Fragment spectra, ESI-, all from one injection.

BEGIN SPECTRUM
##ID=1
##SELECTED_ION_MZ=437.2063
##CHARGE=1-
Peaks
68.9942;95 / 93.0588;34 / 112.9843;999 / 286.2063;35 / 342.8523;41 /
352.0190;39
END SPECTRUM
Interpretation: Tentative composition C23H30N2NaO5-. Another ion of the same compound would help confirm this. Retention 1632 s. CE 21.5.

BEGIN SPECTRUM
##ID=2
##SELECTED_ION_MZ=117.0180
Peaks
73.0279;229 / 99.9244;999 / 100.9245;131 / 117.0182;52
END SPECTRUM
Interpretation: Likely inorganic or metal-containing ion. Confidence 0.80. The spectrum may be mixed. Retention 1630 s. CE 21.5.

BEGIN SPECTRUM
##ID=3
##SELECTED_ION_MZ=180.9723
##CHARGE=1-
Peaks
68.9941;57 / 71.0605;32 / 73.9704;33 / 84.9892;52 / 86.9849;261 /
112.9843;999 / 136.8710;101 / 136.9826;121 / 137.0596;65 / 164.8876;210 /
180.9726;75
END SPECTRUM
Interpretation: Likely inorganic or metal-containing ion. Confidence 0.80. The spectrum may be mixed. Retention 1632 s. CE 21.5.

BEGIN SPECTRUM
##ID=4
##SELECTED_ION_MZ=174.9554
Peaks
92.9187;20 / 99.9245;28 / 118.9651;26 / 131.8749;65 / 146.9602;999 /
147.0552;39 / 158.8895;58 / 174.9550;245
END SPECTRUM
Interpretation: Likely inorganic or metal-containing ion. Confidence 0.80. Retention 1631 s. CE 21.5.

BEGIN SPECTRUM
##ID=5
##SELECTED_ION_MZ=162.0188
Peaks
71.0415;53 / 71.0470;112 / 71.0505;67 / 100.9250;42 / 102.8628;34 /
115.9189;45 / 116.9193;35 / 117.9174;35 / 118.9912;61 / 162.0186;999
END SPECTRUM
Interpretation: Likely inorganic or metal-containing ion. A better scan would help confirm this. Confidence 0.78. Retention 1632 s. CE 21.5.

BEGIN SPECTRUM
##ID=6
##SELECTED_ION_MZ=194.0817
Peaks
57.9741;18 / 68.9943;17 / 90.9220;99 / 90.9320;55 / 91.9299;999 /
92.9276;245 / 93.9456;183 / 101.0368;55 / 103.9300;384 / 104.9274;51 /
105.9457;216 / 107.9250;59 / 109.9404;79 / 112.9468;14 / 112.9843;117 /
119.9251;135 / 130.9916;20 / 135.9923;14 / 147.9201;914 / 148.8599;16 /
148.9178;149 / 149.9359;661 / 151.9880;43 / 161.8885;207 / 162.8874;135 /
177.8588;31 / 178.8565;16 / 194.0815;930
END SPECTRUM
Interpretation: Likely inorganic or metal-containing ion. Confidence 0.80. The spectrum may be mixed. Retention 1633 s. CE 21.5.

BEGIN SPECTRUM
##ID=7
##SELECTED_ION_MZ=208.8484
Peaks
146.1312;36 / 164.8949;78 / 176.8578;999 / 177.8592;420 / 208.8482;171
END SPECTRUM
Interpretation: Likely inorganic or metal-containing ion. Confidence 0.80. Retention 1632 s. CE 21.5.

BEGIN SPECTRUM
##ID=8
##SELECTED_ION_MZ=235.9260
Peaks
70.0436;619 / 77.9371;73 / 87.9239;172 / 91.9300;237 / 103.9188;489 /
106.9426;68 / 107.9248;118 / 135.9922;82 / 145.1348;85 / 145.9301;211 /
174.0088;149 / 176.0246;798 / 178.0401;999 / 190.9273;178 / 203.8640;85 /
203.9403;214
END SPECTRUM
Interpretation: Likely inorganic or metal-containing ion. Confidence 0.80. Retention 1632 s. CE 21.5.

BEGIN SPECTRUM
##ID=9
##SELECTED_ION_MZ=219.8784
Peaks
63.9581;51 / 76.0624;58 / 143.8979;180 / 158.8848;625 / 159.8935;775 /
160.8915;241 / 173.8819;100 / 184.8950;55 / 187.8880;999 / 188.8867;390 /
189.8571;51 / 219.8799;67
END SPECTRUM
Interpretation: Likely inorganic or metal-containing ion. Confidence 0.80. Retention 1631 s. CE 21.5.

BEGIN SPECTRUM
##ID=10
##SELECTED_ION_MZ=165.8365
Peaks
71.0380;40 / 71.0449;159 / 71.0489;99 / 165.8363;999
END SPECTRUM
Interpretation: Likely inorganic or metal-containing ion. A better scan would help confirm this. Confidence 0.78. The spectrum may be mixed. Retention 1630 s. CE 21.5.

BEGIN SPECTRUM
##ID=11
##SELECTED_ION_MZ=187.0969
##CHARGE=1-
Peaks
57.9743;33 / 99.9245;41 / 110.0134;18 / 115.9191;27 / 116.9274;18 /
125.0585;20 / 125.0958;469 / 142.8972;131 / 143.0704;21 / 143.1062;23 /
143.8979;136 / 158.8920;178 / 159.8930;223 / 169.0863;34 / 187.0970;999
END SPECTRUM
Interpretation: Likely inorganic or metal-containing ion. A better scan would help confirm this. Confidence 0.78. Retention 1631 s. CE 21.5.

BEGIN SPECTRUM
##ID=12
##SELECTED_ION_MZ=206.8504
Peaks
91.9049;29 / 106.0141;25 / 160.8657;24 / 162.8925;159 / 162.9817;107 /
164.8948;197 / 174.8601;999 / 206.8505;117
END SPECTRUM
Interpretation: Likely inorganic or metal-containing ion. Confidence 0.80. The spectrum may be mixed. Retention 1632 s. CE 21.5.

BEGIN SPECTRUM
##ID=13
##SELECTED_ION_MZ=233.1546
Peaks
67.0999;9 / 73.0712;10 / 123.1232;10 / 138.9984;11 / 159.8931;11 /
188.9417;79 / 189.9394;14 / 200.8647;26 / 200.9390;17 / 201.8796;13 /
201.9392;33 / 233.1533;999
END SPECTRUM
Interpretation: Likely inorganic or metal-containing ion. A better scan would help confirm this. Confidence 0.78. Retention 1632 s. CE 21.5.

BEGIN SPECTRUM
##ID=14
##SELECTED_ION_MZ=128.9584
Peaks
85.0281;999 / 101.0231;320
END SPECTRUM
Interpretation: Likely inorganic or metal-containing ion. A better scan would help confirm this. Confidence 0.78. The spectrum may be mixed. Retention 1631 s. CE 21.5.

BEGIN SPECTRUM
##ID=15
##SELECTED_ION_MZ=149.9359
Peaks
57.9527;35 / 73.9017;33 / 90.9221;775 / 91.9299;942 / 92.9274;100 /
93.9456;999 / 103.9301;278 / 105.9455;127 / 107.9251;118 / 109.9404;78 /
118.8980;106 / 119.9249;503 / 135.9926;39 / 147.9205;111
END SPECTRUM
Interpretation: Likely inorganic or metal-containing ion. Confidence 0.80. Retention 1631 s. CE 21.5.

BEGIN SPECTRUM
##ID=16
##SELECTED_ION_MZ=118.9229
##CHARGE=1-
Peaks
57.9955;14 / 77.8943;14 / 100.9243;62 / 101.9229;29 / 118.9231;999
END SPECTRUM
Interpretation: Likely inorganic or metal-containing ion. Confidence 0.65. The spectrum may be mixed. Retention 1633 s. CE 21.5.

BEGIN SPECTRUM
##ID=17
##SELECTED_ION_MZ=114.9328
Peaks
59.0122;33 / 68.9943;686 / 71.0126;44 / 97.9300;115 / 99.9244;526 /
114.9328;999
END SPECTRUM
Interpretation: Likely inorganic or metal-containing ion. A better scan would help confirm this. Confidence 0.78. The spectrum may be mixed. Retention 1631 s. CE 21.5.

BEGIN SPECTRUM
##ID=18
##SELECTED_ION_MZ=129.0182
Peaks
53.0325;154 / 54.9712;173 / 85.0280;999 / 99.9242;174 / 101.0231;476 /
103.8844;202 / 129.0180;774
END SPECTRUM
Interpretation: Losses from the precursor: CO to 101.0231, CO2 to 85.0280. The spectrum may be mixed. Retention 1630 s. CE 21.5.

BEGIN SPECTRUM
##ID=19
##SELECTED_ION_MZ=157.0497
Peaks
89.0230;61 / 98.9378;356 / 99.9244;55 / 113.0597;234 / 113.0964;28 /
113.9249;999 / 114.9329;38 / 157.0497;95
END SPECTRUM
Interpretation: Likely inorganic or metal-containing ion. Confidence 0.80. The spectrum may be mixed. Retention 1630 s. CE 21.5.

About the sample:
Organism or sample type: Solanum lycopersicum
Mass spectrometer: Thermo Q Exactive Plus Orbitrap
Sample metadata: treatment: control (no waterlogging); material: roots; method: C30 reversed phase, negative mode; extract: isopropanol/chloroform/methanol lipid extraction; strain: Moneymaker; chromatography: Reversed phase; Thermo Accucore C30 (150 x 2.1mm,2.6um)
Title: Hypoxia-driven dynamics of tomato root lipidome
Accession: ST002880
